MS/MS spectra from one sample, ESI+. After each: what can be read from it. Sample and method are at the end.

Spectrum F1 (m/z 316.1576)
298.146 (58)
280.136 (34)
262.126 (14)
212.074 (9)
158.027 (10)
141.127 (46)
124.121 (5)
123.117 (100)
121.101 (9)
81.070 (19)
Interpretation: Likely formula C15H25NO4S ([M+H]+, ion C15H26NO4S+). Estimated probability 0.86. RT = 6.1 min.
Peaks:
212.074: C10H14NO2S+
158.027: C6H8NO2S+
141.127: C9H17O+
123.117: C9H15+
121.101: C9H13+
81.070: C6H9+

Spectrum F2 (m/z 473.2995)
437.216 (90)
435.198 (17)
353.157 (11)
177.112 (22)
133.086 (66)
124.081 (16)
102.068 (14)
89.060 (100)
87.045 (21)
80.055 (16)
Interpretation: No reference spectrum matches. No formula scored well. By mass alone: 133.086 C6H13O3+, 89.060 C4H9O2+, 87.045 C4H7O2+. RT = 6.1 min

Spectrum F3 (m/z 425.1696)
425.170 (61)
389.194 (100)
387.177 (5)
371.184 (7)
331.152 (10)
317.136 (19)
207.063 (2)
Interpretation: Tentative composition C20H31ClNaO6+. Estimated probability 0.76. RT = 6.2 min.
Peaks:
425.170: C20H31ClNaO6+ precursor
389.194: C20H30NaO6+
331.152: C17H24NaO5+
317.136: C16H22NaO5+

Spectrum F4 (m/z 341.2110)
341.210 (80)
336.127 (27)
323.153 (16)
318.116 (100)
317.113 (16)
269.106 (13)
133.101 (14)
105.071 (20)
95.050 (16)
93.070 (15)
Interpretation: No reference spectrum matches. No formula scored well. By mass alone: 133.101 C10H13+, 105.071 C8H9+, 95.050 C6H7O+, 93.070 C7H9+. RT = 6.2 min

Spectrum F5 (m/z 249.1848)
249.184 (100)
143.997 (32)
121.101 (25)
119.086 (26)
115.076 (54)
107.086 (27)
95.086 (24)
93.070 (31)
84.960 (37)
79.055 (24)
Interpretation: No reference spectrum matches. No formula scored well. By mass alone: 121.101 C9H13+, 119.086 C9H11+, 115.076 C6H11O2+, 107.086 C8H11+, 95.086 C7H11+, 93.070 C7H9+, 79.055 C6H7+. RT = 6.3 min

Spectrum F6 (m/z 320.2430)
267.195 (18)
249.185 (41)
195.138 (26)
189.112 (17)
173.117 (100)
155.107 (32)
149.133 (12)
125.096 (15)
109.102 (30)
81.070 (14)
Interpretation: A weak lead: FA 16:1;O3, C16H30O5, [M+NH4]+. Estimated probability 0.56. RT = 6.3 min.
Peaks:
249.185: C16H25O2+
189.112: C9H17O4+
173.117: C9H17O3+
155.107: C9H15O2+
149.133: C11H17+
125.096: C8H13O+
109.102: C8H13+
81.070: C6H9+

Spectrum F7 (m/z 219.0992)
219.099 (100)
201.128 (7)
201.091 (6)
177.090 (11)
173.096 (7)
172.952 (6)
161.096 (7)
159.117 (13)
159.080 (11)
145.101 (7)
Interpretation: Tentative composition C11H16NaO3+. Estimated probability 0.58. RT = 6.3 min.
Peaks:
219.099: C11H16NaO3+ precursor
177.090: C9H14NaO2+
161.096: C11H13O+
159.080: C11H11O+
145.101: C11H13+

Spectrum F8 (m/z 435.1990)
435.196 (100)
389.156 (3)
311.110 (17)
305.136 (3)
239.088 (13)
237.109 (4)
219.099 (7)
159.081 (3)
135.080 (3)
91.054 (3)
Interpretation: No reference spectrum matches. No formula scored well. By mass alone: 91.054 C7H7+. RT = 6.3 min

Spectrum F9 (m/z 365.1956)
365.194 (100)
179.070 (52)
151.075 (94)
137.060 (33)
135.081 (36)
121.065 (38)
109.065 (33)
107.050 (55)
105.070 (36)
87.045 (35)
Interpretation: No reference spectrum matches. No formula scored well. By mass alone: 135.081 C9H11O+, 121.065 C8H9O+, 109.065 C7H9O+, 107.050 C7H7O+, 105.070 C8H9+, 87.045 C4H7O2+. RT = 6.4 min

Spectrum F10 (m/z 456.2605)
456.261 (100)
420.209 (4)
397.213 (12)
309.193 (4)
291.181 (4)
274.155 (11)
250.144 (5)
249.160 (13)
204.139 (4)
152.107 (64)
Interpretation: Likely formula C24H33N5O4 ([M+H]+, ion C24H34N5O4+). Estimated probability 0.84. RT = 6.6 min.
Peaks:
456.261: C24H34N5O4+ precursor
397.213: C23H29N2O4+
309.193: C15H25N4O3+
274.155: C15H20N3O2+
250.144: C14H20NO3+
249.160: C14H21N2O2+
204.139: C13H18NO+
152.107: C9H14NO+

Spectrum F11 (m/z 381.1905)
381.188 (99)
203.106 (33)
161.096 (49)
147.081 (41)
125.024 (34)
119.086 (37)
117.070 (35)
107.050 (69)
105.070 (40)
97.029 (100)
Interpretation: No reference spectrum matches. Formula candidates: C20H29O7+, score 0.88. If right, neutral C20H28O7, [M+H]+. Assuming C20H29O7+: fragment formulas: 161.096 C11H13O+, 147.081 C10H11O+, 125.024 C6H5O3+, 119.086 C9H11+, 117.070 C9H9+, 107.050 C7H7O+, 105.070 C8H9+, 97.029 C5H5O2+. RT = 6.6 min

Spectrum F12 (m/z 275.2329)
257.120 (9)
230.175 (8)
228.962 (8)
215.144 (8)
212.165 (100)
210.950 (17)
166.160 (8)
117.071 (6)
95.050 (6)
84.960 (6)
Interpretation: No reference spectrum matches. Formula candidates: C14H31N2O3+, score 0.36. RT = 6.7 min

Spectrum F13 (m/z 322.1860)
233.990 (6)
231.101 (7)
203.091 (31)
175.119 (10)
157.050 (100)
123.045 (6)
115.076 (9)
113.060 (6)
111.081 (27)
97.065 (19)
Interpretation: Likely formula C14H24O7 ([M+NH4]+, ion C14H28NO7+). Estimated probability 0.84. RT = 6.8 min.
Peaks:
203.091: C9H15O5+
157.050: C7H9O4+
123.045: C7H7O2+
115.076: C6H11O2+
113.060: C6H9O2+
111.081: C7H11O+
97.065: C6H9O+

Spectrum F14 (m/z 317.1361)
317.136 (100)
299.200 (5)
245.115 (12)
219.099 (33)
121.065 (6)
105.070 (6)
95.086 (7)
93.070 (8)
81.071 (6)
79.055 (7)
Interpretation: Tentative composition C16H22NaO5+. Estimated probability 0.84. RT = 6.9 min.
Peaks:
317.136: C16H22NaO5+ precursor
245.115: C13H18NaO3+
219.099: C11H16NaO3+
121.065: C8H9O+
105.070: C8H9+
95.086: C7H11+
93.070: C7H9+
81.071: C6H9+
79.055: C6H7+

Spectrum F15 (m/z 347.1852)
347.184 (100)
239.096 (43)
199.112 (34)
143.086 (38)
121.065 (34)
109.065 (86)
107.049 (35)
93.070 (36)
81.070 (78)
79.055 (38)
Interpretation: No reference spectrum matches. No formula scored well. By mass alone: 143.086 C11H11+, 121.065 C8H9O+, 109.065 C7H9O+, 107.049 C7H7O+, 93.070 C7H9+, 81.070 C6H9+, 79.055 C6H7+. RT = 6.9 min

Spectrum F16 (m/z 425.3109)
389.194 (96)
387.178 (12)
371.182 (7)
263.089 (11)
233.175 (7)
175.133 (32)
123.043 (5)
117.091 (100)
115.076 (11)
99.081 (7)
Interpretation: [M+H]+ of C21H44O8, probably PPG (7), CC(O)COC(C)COC(C)COC(C)COC(C)COC(C)COC(C)CO. Estimated probability 0.81. RT = 7.0 min.
Peaks:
233.175: C12H25O4+
175.133: C9H19O3+
117.091: C6H13O2+
115.076: C6H11O2+
99.081: C6H11O+
Chance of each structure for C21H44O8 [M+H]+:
81% PPG (7), CC(O)COC(C)COC(C)COC(C)COC(C)COC(C)COC(C)CO
19% not listed

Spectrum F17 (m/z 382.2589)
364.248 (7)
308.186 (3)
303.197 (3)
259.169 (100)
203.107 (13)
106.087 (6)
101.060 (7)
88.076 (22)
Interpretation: The ion is C21H36NO5+. Some main peaks are unassigned, so the spectrum may be mixed. RT = 7.1 min

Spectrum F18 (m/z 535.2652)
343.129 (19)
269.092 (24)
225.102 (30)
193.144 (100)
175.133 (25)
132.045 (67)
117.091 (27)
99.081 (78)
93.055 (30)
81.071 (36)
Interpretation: Likely formula C27H38N2O9 ([M+H]+, ion C27H39N2O9+). Estimated probability 0.76. RT = 7.2 min.
Peaks:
343.129: C18H19N2O5+
269.092: C15H13N2O3+
225.102: C14H13N2O+
193.144: C9H21O4+
175.133: C9H19O3+
132.045: C8H6NO+
117.091: C6H13O2+
99.081: C6H11O+
93.055: C3H9O3+
81.071: C6H9+

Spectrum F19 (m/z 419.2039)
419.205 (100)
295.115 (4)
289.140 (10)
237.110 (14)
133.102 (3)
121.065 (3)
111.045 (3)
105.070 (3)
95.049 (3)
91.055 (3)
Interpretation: Tentative composition C21H32NaO7+. Estimated probability 0.88. RT = 7.2 min.
Peaks:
419.205: C21H32NaO7+ precursor
237.110: C11H18NaO4+
133.102: C10H13+
121.065: C8H9O+
111.045: C6H7O2+
105.070: C8H9+
95.049: C6H7O+
91.055: C7H7+

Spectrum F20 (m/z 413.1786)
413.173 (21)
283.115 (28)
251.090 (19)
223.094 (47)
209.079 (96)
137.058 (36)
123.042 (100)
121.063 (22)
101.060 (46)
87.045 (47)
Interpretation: Tentative composition C18H30NaO9+. Estimated probability 0.66. RT = 7.2 min.
Peaks:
283.115: C12H20NaO6+
251.090: C11H16NaO5+
223.094: C10H16NaO4+
209.079: C9H14NaO4+
137.058: C6H10NaO2+
123.042: C5H8NaO2+
121.063: C6H10NaO+
101.060: C5H9O2+
87.045: C4H7O2+

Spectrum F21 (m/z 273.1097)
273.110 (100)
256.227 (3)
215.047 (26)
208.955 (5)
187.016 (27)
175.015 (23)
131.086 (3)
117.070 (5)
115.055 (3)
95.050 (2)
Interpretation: The ion is C14H18NaO4+. Another ion of the same compound would help confirm this. RT = 7.3 min

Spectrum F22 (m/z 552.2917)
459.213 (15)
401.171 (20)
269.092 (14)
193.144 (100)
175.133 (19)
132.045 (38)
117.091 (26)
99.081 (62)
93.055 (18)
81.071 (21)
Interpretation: Tentative composition C27H42N3O9+. Estimated probability 0.69. RT = 7.4 min.
Peaks:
459.213: C24H31N2O7+
193.144: C9H21O4+
175.133: C9H19O3+
132.045: C8H6NO+
117.091: C6H13O2+
99.081: C6H11O+
93.055: C3H9O3+
81.071: C6H9+

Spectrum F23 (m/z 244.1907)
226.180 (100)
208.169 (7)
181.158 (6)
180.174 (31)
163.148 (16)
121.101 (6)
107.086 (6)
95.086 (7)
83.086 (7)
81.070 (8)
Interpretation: Likely formula C13H25NO3 ([M+H]+, ion C13H26NO3+). RT = 7.4 min

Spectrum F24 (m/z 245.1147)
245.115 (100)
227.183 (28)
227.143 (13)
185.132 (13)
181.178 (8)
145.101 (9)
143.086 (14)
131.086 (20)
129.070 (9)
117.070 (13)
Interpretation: Likely formula C13H18O3 ([M+Na]+, ion C13H18NaO3+). Another ion of the same compound would help confirm this. Estimated probability 0.77. RT = 7.6 min.
Peaks:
245.115: C13H18NaO3+ precursor
145.101: C11H13+
143.086: C11H11+
131.086: C10H11+
129.070: C10H9+
117.070: C9H9+

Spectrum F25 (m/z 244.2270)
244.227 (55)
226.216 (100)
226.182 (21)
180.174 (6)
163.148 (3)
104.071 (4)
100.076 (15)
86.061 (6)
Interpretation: Likely formula C14H29NO2 ([M+H]+, ion C14H30NO2+). Estimated probability 0.85. RT = 7.6 min.
Peaks:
244.227: C14H30NO2+ precursor
226.216: C14H28NO+
180.174: C12H22N+
104.071: C4H10NO2+
100.076: C5H10NO+
86.061: C4H8NO+

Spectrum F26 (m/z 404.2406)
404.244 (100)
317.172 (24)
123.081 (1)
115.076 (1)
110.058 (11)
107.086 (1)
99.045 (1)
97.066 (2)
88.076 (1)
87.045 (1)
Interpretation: Likely formula C21H35NO5 ([M+Na]+, ion C21H35NNaO5+). Another ion of the same compound would help confirm this. Estimated probability 0.83. RT = 7.7 min.
Peaks:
404.244: C21H35NNaO5+ precursor
317.172: C17H26NaO4+
123.081: C8H11O+
115.076: C6H11O2+
110.058: C4H9NNaO+
107.086: C8H11+
99.045: C5H7O2+
97.066: C6H9O+
88.076: C4H10NO+
87.045: C4H7O2+

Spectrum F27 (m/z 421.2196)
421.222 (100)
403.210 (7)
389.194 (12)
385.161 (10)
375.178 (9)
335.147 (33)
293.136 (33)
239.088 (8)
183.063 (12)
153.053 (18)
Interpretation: Tentative composition C21H34NaO7+. Estimated probability 0.83. RT = 7.7 min.
Peaks:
421.222: C21H34NaO7+ precursor
403.210: C21H32NaO6+
389.194: C20H30NaO6+
375.178: C19H28NaO6+
335.147: C16H24NaO6+
293.136: C14H22NaO5+
183.063: C7H12NaO4+
153.053: C6H10NaO3+

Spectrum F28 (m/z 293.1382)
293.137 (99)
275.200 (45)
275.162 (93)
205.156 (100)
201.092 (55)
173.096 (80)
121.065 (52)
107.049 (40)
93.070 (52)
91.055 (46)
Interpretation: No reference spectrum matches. No formula scored well. By mass alone: 121.065 C8H9O+, 107.049 C7H7O+, 93.070 C7H9+, 91.055 C7H7+. RT = 7.7 min

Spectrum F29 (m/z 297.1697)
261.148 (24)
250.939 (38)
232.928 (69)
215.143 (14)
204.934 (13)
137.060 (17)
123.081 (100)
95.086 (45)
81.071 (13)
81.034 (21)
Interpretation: Likely formula C16H24O5 ([M+H]+, ion C16H25O5+). Estimated probability 0.90. RT = 7.8 min.
Peaks:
261.148: C16H21O3+
215.143: C15H19O+
137.060: C8H9O2+
123.081: C8H11O+
95.086: C7H11+
81.071: C6H9+
81.034: C5H5O+

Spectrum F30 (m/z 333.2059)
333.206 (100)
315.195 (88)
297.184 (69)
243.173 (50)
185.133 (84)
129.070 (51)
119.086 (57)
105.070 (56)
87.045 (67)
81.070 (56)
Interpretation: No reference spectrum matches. No formula scored well. Precursor loses H2O to 315.195. By mass alone: 119.086 C9H11+, 105.070 C8H9+, 87.045 C4H7O2+, 81.070 C6H9+. RT = 7.9 min

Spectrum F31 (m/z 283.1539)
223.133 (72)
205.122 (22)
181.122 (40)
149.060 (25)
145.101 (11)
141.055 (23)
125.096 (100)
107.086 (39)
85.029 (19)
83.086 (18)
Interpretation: Likely formula C15H22O5 ([M+H]+, ion C15H23O5+). Estimated probability 0.89. RT = 7.9 min.
Peaks:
223.133: C13H19O3+
205.122: C13H17O2+
181.122: C11H17O2+
149.060: C9H9O2+
145.101: C11H13+
141.055: C7H9O3+
125.096: C8H13O+
107.086: C8H11+
85.029: C4H5O2+
83.086: C6H11+

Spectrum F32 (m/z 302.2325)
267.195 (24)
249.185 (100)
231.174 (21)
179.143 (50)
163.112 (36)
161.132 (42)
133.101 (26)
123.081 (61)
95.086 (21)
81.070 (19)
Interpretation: Likely formula C16H28O4 ([M+NH4]+, ion C16H32NO4+). Estimated probability 0.79. RT = 8.0 min.
Peaks:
267.195: C16H27O3+
249.185: C16H25O2+
231.174: C16H23O+
163.112: C11H15O+
161.132: C12H17+
133.101: C10H13+
123.081: C8H11O+
95.086: C7H11+
81.070: C6H9+

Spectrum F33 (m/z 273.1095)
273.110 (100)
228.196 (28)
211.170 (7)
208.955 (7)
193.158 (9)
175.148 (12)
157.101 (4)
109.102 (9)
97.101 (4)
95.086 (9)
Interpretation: Likely formula C14H18O4 ([M+Na]+, ion C14H18NaO4+). RT = 8.1 min

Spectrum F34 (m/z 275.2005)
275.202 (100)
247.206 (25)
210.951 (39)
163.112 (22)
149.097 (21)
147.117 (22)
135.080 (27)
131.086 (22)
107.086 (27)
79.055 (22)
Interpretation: The ion is C18H27O2+. Estimated probability 1.00. RT = 8.1 min.
Peaks:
275.202: C18H27O2+ precursor
247.206: C17H27O+
163.112: C11H15O+
149.097: C10H13O+
147.117: C11H15+
135.080: C9H11O+
131.086: C10H11+
107.086: C8H11+
79.055: C6H7+

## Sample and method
Organism: Pseudo-nitzschia antarctica
Mass spectrometer: Q Exactive
Study design: Non-targeted metabolomics of cell extracts from several Pseudo-nitzschia diatom species, compared with standards of domoic acid related compounds. The design compares species, with one extract per species.
Extract: 20% methanol
Method: Q Exactive, positive mode, top5 DDA
Material: cell extract
Project: Pseudonitzschia Cell Extracts 191228
